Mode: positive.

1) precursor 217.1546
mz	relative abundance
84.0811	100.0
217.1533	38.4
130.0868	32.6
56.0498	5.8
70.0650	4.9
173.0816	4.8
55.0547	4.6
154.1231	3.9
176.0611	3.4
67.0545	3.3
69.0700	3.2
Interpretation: Low-mass fragments fit 84.0811 C5H10N+, 56.0498 C3H6N+. Possible markers: 84.0811 (lysine or pipecolate immonium). Retention 675 s.

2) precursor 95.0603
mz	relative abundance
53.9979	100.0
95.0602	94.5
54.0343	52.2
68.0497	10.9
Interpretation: Low-mass fragments fit 68.0497 C4H6N+. Retention 676 s.

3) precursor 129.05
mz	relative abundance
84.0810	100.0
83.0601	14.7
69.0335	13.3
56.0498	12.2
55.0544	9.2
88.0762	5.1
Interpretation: Low-mass fragments fit 56.0498 C3H6N+, 55.0544 C4H7+. Retention 676 s.

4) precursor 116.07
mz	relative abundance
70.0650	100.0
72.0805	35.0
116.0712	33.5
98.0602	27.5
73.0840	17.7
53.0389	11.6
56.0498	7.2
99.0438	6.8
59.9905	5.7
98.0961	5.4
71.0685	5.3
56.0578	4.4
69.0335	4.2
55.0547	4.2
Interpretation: Low-mass fragments fit 99.0438 C5H7O2+, 98.0602 C5H8NO+, 72.0805 C4H10N+, 70.0650 C4H8N+, 56.0498 C3H6N+, 53.0389 C4H5+. Possible markers: 70.0650 (proline immonium). Retention 677 s.

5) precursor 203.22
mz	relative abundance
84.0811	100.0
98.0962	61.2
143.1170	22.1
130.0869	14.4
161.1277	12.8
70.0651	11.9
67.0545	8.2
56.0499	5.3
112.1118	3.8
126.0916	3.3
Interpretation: Unknown. Retention 677 s.

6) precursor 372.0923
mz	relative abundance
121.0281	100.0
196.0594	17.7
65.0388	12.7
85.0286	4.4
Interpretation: Low-mass fragments fit 121.0281 C7H5O2+, 65.0388 C5H5+. Retention 678 s.

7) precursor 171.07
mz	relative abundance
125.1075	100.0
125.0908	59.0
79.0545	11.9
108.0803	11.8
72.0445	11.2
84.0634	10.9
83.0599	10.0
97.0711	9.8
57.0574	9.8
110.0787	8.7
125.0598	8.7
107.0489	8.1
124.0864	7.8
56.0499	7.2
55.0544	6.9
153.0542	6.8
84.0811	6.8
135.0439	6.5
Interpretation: Low-mass fragments fit 108.0803 C7H10N+, 84.0811 C5H10N+, 83.0599 C4H7N2+, 79.0545 C6H7+, 56.0499 C3H6N+, 55.0544 C4H7+. Retention 678 s.

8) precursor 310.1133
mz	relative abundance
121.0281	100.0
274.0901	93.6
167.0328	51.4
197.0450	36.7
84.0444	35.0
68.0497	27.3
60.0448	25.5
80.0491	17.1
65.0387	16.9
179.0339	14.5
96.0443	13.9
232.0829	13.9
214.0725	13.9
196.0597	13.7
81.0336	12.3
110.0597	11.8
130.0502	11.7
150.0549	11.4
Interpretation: Low-mass fragments fit 130.0502 C5H8NO3+, 110.0597 C6H8NO+, 96.0443 C5H6NO+, 84.0444 C4H6NO+, 81.0336 C5H5O+, 80.0491 C5H6N+, 68.0497 C4H6N+, 65.0387 C5H5+, 60.0448 C2H6NO+. Possible markers: 84.0444 (glutamate or glutamine fragment). Retention 678 s.

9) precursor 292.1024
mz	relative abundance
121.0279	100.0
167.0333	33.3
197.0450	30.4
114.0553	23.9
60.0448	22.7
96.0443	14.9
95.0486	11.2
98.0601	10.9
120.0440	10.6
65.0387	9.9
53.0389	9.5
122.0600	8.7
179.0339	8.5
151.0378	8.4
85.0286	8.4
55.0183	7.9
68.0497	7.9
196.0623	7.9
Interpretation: Low-mass fragments fit 122.0600 C7H8NO+, 114.0553 C5H8NO2+, 98.0601 C5H8NO+, 96.0443 C5H6NO+, 85.0286 C4H5O2+, 68.0497 C4H6N+, 65.0387 C5H5+, 60.0448 C2H6NO+, 55.0183 C3H3O+, 53.0389 C4H5+. Retention 678 s.

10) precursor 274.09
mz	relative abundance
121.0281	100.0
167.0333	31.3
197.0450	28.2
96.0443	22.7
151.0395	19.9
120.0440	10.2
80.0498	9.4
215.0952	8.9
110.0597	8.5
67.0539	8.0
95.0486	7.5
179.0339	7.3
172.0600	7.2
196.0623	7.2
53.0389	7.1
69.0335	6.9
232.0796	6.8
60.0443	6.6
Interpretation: Low-mass fragments fit 121.0281 C7H5O2+, 120.0440 C7H6NO+, 110.0597 C6H8NO+, 96.0443 C5H6NO+, 80.0498 C5H6N+, 69.0335 C4H5O+, 67.0539 C5H7+, 60.0443 C2H6NO+, 53.0389 C4H5+. Retention 678 s.

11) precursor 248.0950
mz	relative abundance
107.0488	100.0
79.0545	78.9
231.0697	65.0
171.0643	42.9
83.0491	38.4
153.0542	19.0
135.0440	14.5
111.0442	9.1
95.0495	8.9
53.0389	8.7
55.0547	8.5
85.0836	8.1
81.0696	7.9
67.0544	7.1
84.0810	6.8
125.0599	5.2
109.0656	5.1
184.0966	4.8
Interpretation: Low-mass fragments fit 125.0599 C7H9O2+, 111.0442 C6H7O2+, 95.0495 C6H7O+, 84.0810 C5H10N+, 83.0491 C5H7O+, 81.0696 C6H9+, 79.0545 C6H7+, 67.0544 C5H7+, 55.0547 C4H7+, 53.0389 C4H5+. Retention 679 s.

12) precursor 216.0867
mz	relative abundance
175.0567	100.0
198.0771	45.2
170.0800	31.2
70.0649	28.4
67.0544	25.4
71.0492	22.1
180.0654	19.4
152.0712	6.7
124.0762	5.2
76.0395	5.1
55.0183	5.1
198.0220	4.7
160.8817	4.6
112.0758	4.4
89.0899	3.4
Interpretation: Low-mass fragments fit 76.0395 C2H6NO2+, 71.0492 C4H7O+, 70.0649 C4H8N+, 67.0544 C5H7+, 55.0183 C3H3O+. Possible markers: 70.0649 (proline immonium). Retention 680 s.

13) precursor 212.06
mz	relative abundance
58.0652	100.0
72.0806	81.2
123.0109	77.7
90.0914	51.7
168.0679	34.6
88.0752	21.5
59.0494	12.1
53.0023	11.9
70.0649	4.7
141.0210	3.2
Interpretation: Low-mass fragments fit 90.0914 C4H12NO+, 72.0806 C4H10N+, 59.0494 C3H7O+, 58.0652 C3H8N+. Retention 680 s.

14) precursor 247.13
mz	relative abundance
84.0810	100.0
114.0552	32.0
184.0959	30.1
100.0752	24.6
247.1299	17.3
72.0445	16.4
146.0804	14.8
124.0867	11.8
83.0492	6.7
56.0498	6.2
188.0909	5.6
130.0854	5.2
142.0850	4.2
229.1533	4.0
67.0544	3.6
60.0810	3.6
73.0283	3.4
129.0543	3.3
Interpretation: Low-mass fragments fit 124.0867 C6H10N3+, 114.0552 C5H8NO2+, 100.0752 C5H10NO+, 84.0810 C5H10N+, 83.0492 C5H7O+, 72.0445 C3H6NO+, 56.0498 C3H6N+. Possible markers: 84.0810 (lysine or pipecolate immonium). Retention 680 s.

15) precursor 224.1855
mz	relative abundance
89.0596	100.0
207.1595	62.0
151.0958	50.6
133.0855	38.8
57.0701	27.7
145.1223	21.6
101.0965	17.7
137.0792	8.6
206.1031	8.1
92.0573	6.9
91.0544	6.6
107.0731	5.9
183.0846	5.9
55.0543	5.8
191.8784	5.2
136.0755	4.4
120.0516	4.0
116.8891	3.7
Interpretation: Unassigned. Retention 681 s.

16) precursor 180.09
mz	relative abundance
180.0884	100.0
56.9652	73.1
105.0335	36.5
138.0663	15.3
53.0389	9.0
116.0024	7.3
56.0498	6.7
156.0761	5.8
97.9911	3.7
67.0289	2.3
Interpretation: Low-mass fragments fit 138.0663 C6H8N3O+, 56.0498 C3H6N+. Retention 681 s.

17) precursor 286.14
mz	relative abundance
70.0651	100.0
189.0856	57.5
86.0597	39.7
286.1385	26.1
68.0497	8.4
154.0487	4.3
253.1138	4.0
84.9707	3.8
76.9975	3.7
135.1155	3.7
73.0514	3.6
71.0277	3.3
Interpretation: Low-mass fragments fit 86.0597 C4H8NO+, 70.0651 C4H8N+, 68.0497 C4H6N+. Possible markers: 70.0651 (proline immonium). Retention 681 s.

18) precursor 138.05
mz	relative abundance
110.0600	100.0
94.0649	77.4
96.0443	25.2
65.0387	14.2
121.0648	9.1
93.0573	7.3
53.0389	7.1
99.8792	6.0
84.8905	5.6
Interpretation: Low-mass fragments fit 65.0387 C5H5+. Retention 683 s.

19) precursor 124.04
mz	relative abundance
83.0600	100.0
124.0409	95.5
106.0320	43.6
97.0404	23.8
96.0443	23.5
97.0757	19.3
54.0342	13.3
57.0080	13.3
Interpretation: Low-mass fragments fit 96.0443 C5H6NO+, 54.0342 C3H4N+. Retention 683 s.

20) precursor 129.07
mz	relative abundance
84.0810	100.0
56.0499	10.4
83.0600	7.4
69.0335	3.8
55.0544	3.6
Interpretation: Not annotated. Retention 683 s.

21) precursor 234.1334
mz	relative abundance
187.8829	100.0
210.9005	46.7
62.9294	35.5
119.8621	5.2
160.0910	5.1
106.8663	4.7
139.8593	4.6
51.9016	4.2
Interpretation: Reads as inorganic or metal-containing ion. (p = 0.80). Retention 684 s.

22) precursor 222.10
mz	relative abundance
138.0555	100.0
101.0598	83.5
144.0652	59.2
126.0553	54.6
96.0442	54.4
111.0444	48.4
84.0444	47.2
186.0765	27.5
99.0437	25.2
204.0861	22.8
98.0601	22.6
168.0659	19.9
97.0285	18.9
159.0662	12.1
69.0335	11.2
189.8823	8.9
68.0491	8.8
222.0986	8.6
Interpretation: Low-mass fragments fit 168.0659 C8H10NO3+, 159.0662 C8H7N4+, 101.0598 C5H9O2+, 99.0437 C5H7O2+, 98.0601 C5H8NO+, 84.0444 C4H6NO+, 69.0335 C4H5O+, 68.0491 C4H6N+. Possible markers: 84.0444 (glutamate or glutamine fragment). Retention 684 s.

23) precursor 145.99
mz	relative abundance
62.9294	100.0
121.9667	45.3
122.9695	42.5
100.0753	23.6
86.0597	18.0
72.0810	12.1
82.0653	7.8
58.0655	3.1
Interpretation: Reads as inorganic or metal-containing ion. A better scan would help confirm this. (p = 0.78). Retention 685 s.

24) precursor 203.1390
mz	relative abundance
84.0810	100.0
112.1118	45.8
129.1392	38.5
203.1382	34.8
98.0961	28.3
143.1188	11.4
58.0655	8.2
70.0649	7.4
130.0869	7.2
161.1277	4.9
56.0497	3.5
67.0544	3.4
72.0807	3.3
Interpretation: Low-mass fragments fit 112.1118 C7H14N+, 98.0961 C6H12N+, 84.0810 C5H10N+, 70.0649 C4H8N+, 58.0655 C3H8N+. Possible markers: 84.0810 (lysine or pipecolate immonium). Retention 687 s.

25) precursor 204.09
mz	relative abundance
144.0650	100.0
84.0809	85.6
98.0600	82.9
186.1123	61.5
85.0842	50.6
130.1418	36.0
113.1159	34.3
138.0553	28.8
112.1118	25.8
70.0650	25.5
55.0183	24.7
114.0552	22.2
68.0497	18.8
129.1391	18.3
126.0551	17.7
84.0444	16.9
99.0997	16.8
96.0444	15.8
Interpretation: Low-mass fragments fit 138.0553 C7H8NO2+, 112.1118 C7H14N+, 98.0600 C5H8NO+, 96.0444 C5H6NO+, 84.0809 C5H10N+, 84.0444 C4H6NO+, 70.0650 C4H8N+, 68.0497 C4H6N+, 55.0183 C3H3O+. Possible markers: 84.0809 (lysine or pipecolate immonium), 84.0444 (glutamate or glutamine fragment), 70.0650 (proline immonium). Retention 687 s.

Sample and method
Source: Homo sapiens
Acquired on: Q Exactive
Clinical group: resistant hypertension patients
Material: urine
Method: pHILIC, Q Exactive, positive mode MS/MS
Extract: chloroform/methanol/water (1:3:1)
Smoking: ExSmoker
Title: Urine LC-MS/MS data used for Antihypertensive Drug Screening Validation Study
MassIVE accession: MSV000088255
